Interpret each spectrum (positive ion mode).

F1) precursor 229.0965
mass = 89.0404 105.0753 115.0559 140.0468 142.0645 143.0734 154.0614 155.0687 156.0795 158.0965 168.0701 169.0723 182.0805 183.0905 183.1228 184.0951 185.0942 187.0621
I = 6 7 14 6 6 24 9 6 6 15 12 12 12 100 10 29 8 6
assignment = - - - - [C10H8N+ (loss of C3H5NO2)] [C10H9N+•] - - [C11H10N+ (loss of C2H3NO2)] [C11H12N+ (loss of C2HNO2)] - - - [C12H11N2+ (loss of CH2O2)] - - - -
ID: C13H13N2O2+; most likely C13H12N2O2 as [M+H]+. No structure assigned. Confidence 0.81. Eluted at 3.3 min.
Possible structures for C13H12N2O2 [M+H]+ (probability): CC1=NC(C(=O)O)Cc2c1[nH]c1ccccc21, p=0.12; 1,4,5,10-tetrahydrophenazine-1-carboxylic acid, O=C(O)C1C=CCC2=C1Nc1ccccc1N2, p=0.05; not listed, p=0.83

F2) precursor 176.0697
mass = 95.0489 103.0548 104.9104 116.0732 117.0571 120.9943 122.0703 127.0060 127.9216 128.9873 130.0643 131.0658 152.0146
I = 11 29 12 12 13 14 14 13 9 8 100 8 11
assignment = [C6H7O+ (loss of C4H3NO)] [C8H7+ (loss of C2H3NO2)] - - [C8H7N+•] - - - - - [C9H8N+ (loss of CH2O2)] - -
ID: Tentative composition C10H10NO2+. The call may need more than this one scan. Confidence 0.83. Eluted at 3.4 min.
Possible structures for C10H9NO2 [M+H]+ (probability): Indole-3-acetic acid, O=C(O)Cc1c[nH]c2ccccc12, p=0.17; 3,4-dihydroisoquinoline-1-carboxylic acid, O=C(O)C1=NCCc2ccccc21, p=0.03; not listed, p=0.80

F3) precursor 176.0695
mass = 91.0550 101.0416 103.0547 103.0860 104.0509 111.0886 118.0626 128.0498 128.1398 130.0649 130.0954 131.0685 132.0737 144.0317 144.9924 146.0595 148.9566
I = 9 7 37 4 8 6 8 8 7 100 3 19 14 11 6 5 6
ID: Precursor loses CH2O2 to 130.0649. Formula candidates: C10H10NO2+ (42% of fragment height). Top candidate: [M+H]+ of C10H9NO2. Under C10H10NO2+: peaks explained: 146.0595 C9H8NO+, 130.0649 C9H8N+, 128.0498 C9H6N+, 103.0547 C8H7+, 91.0550 C7H7+. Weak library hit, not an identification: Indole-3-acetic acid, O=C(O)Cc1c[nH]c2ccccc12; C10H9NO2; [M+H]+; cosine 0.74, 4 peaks. Eluted at 3.5 min.

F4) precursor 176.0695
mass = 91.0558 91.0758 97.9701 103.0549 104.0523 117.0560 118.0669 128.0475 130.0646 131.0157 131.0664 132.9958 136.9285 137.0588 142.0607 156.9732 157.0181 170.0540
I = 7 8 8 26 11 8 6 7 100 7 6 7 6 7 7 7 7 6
assignment = - - - [C8H7+ (loss of C2H3NO2)] - - - - [C9H8N+ (loss of CH2O2)] - - - - [C8H9O2+ (loss of C2HN)] - - - -
ID: Tentative composition C10H10NO2+. The call may need more than this one scan. Confidence 0.66. Eluted at 3.6 min.
Possible structures for C10H9NO2 [M+H]+ (probability): Indole-3-acetic acid, O=C(O)Cc1c[nH]c2ccccc12, p=0.44; not listed, p=0.56

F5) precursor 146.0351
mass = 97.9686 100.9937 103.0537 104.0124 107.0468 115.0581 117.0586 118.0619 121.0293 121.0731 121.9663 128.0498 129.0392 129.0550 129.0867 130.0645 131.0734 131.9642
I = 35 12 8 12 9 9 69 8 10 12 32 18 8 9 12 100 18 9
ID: No formula scored well. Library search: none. Eluted at 3.9 min.

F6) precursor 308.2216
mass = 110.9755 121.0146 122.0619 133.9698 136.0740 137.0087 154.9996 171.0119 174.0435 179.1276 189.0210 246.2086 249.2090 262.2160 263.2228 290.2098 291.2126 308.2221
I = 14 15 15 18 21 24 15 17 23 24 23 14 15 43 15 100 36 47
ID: C18H30NO3+; most likely C18H29NO3 as [M+H]+. No structure assigned. Much of the strong signal is not assigned to this ion. Eluted at 4.6 min.

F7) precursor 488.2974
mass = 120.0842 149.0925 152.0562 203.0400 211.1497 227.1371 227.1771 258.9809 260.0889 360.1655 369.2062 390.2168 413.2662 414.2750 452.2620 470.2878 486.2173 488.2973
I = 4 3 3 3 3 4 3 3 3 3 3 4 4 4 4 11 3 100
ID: Tentative composition C26H43NNaO6+. This ion alone may not settle the call. Eluted at 5.0 min.

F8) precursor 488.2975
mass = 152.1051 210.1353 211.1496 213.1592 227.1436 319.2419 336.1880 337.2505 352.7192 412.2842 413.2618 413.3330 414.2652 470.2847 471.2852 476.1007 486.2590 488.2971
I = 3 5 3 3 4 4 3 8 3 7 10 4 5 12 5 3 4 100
assignment = [C7H15NNaO+] - - - [C16H19O+] [C24H31+] - - - [C26H38NO3+ (loss of H5NaO3)] [C24H38NaO4+ (loss of C2H5NO2)] - [C25H36NO4+ (loss of CH7NaO2)] [C26H41NNaO5+ (loss of H2O)] - - - [C26H43NNaO6+ precursor]
ID: [M+Na]+ of C26H43NO6; a weak lead is glycocholic acid, CC(CCC(=O)NCC(=O)O)C1CCC2C3C(O)CC4CC(O)CCC4(C)C3CC(O)C12C or something close to it. Class: Steroids and steroid derivatives. Confidence 0.68. Eluted at 5.1 min.

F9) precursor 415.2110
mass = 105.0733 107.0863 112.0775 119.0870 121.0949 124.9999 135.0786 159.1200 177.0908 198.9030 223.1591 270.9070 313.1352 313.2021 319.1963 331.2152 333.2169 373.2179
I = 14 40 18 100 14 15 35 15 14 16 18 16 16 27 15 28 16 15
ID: Composition C24H31O6+; not identified further. A better scan would help confirm this. Much of the strong signal is not assigned to this ion. Eluted at 5.8 min.

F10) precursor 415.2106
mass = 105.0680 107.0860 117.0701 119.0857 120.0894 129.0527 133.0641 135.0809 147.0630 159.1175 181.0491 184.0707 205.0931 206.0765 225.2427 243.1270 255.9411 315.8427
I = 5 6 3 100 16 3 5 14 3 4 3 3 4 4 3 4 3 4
assignment = - [C8H11+] - [C9H11+] - - [C9H9O+] [C9H11O+] - - - - - - - - - -
ID: C24H31O6+; most likely C24H30O6 as [M+H]+. No structure assigned. Confidence 0.81. Eluted at 5.8 min.
Possible structures (probability): Dimethyldibenzylidene sorbitol, Cc1ccc(C2OC3COC(c4ccc(C)c(C)c4)OC3C(C(O)CO)O2)cc1C as [M+H]+, p=0.14; COCC(Cc1ccc(OC)c(OC)c1)C(COC)Cc1cc(OC)c2c(c1)OCO2 as [M+H-H2O]+, p=0.13; not listed, p=0.73

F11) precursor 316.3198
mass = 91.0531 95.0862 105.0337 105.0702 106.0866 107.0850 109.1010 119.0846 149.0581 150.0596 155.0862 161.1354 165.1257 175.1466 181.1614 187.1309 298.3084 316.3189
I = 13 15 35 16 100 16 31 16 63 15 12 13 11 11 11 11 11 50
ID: Tentative composition C19H42NO2+. A better scan would help confirm this. Eluted at 6.2 min.

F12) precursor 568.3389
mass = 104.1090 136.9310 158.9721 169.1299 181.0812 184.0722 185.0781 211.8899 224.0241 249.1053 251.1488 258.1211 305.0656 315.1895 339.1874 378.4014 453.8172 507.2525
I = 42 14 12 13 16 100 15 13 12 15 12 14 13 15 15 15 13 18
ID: A weak lead: LPC 22:6, C30H50NO7P, [M+H]+. Much of the strong signal is not assigned to this ion. Eluted at 6.4 min.

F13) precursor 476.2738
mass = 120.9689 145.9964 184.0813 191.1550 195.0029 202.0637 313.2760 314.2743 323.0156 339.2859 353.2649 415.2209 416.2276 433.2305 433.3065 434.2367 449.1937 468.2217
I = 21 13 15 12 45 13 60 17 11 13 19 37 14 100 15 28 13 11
assignment = [C2H2O4P+] [C2H6NNaO3P+] - - [C3H9NaO6P+] - - - - [C19H40NaO3+] [C19H38NaO4+] [C19H37NaO6P+ (loss of C2H7NO)] - [C19H39NaO7P+ (loss of C2H5N)] - - - -
ID: Likely the lipid LPE 16:0 (C21H44NO7P, [M+Na]+). Confidence 0.82. Eluted at 6.5 min.

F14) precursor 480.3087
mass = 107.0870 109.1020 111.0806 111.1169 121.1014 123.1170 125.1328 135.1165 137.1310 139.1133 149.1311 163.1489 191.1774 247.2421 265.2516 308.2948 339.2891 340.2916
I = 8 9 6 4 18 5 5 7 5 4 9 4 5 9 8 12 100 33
assignment = - - [C7H11O+] [C8H15+] [C9H13+] [C9H15+] [C9H17+] [C10H15+] [C10H17+] - [C11H17+] - [C14H23+] [C18H31+] [C18H33O+] [C20H38NO+] [C21H39O3+] -
ID: A weak lead: LPE 18:1, C23H46NO7P, [M+H]+. Confidence 0.58. Eluted at 6.5 min.

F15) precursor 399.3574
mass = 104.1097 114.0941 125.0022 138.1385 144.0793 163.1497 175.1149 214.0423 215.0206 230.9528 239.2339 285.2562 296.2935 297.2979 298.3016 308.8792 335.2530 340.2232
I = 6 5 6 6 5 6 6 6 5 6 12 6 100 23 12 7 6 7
assignment = - - - - [C10H10N+] - - - - - - [C21H33+] [C19H38NO+] - - - - -
ID: C23H47N2O3+; most likely C23H46N2O3 as [M+H]+. No structure assigned. Confidence 0.89. Eluted at 6.6 min.
Possible structures for C23H46N2O3 [M+H]+ (probability): pendecamaine, CCCCCCCCCCCCCCCC(=O)NCCC[N+](C)(C)CC(=O)[O-], p=0.47; not listed, p=0.53

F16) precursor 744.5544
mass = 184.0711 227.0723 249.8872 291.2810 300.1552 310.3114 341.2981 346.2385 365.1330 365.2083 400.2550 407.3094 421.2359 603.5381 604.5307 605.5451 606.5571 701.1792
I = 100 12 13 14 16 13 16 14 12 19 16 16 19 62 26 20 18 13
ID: Precursor loses C2H8NO4P to 603.5381. No formula scored well. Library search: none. Eluted at 6.7 min.

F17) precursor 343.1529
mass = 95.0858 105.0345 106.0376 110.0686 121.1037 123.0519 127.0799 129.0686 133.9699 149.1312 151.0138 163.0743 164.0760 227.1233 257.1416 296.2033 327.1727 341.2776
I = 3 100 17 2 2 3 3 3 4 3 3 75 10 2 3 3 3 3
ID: Tentative composition C20H23O5+. A better scan would help confirm this. Eluted at 6.8 min.

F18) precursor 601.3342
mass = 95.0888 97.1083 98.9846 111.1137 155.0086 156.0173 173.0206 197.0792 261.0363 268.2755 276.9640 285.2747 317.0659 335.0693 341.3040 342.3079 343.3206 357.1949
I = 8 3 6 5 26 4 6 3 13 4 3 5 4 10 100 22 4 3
assignment = - - [H4O4P+] - [C3H8O5P+] - [C3H10O6P+] - [C6H14O9P+] - - - - - [C21H41O3+] - [C21H43O3+] -
ID: Likely the lipid LPI 18:0 (C27H53O12P, [M+H]+). Confidence 0.73. Eluted at 6.9 min.

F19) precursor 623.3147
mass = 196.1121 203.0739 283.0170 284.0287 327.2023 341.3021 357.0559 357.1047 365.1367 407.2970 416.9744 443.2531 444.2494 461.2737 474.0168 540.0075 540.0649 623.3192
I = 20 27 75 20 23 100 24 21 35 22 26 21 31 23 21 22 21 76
assignment = - - [C6H13NaO9P+] - [C14H31O8+] [C21H41O3+] - - [C15H26O8P+] [C21H43O7+] - [C21H41NaO6P+] - - - - - [C27H53NaO12P+ precursor]
ID: Likely the lipid LPI 18:0 (C27H53O12P, [M+Na]+). This ion alone may not settle the call. Confidence 0.72. Eluted at 6.9 min.

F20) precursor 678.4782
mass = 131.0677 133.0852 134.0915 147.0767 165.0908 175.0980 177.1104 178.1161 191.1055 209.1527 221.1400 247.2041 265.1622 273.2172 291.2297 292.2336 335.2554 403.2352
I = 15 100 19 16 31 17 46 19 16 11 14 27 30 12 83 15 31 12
assignment = - [C6H13O3+] - - [C10H13O2+] [C11H13NO+•] [C8H17O4+] - [C12H15O2+] [C13H21O2+] [C13H19NO2+•] [C17H27O+] [C12H25O6+] - [C19H31O2+] - [C21H35O3+] -
ID: Tentative composition C35H68NO11+. Confidence 0.58. Eluted at 7.0 min.
Possible structures for C35H64O11 [M+NH4]+ (probability): CCCCCCCCCc1ccc(OCCOCCOCCOCCOCCOCCOCCOCCOCCOCCO)cc1, p=0.43; not listed, p=0.57

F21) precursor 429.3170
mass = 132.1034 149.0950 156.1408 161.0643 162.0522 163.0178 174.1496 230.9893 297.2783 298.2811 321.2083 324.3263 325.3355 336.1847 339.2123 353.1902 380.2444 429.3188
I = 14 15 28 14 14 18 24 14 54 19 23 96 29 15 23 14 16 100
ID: Precursor loses C5H8O4 to 297.2783. No formula scored well. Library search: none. Eluted at 7.2 min.

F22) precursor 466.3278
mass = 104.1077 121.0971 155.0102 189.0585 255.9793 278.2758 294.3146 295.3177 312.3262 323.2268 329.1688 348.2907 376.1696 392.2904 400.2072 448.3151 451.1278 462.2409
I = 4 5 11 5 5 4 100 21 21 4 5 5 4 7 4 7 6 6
assignment = [C5H14NO+] - [C3H8O5P+] - - - [C20H40N+] - [C20H42NO+] - - [C22H38NO2+] - [C20H43NO4P+ (loss of C3H6O2)] - [C23H47NO5P+ (loss of H2O)] - -
ID: Likely the lipid LPE O-18:1 (C23H48NO6P, [M+H]+). Confidence 0.75. Eluted at 7.3 min.

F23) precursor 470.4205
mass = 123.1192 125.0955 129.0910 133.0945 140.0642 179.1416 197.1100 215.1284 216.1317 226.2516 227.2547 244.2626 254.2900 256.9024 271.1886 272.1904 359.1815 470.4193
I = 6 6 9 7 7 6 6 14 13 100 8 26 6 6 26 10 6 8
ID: Fragments with one fitting formula: 129.0910 C7H13O2+. Formula candidates: C28H56NO4+ (52% of fragment height). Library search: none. Eluted at 7.5 min.

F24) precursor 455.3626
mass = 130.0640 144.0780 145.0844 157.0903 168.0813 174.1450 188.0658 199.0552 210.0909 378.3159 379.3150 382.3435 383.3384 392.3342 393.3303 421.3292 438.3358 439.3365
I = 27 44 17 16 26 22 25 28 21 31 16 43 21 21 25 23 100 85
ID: Precursor loses NH3 to 438.3358. Fragments with one fitting formula: 130.0640 C9H8N+. Possible markers: 130.0640 (indole methylene). No formula scored well. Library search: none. Eluted at 7.8 min.

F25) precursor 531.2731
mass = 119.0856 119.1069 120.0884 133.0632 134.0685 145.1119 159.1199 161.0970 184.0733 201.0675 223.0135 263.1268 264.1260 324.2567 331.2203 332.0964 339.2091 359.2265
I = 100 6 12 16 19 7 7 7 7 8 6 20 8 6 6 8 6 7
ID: Fragments with one fitting formula: 119.1069 C6H15O2+, 119.0856 C9H11+. No formula scored well. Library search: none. Eluted at 8.2 min.

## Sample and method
Organism or sample type: Homo sapiens
MS platform: maXis
This injection: clinical group: cystic fibrosis; treatment: culture in medium at set pH; material: cystic fibrosis sputum; dose: pH 6.5
Dataset: WinCF pH Experiment Dec 2015
Tags: Cystic Fibrosis
Repository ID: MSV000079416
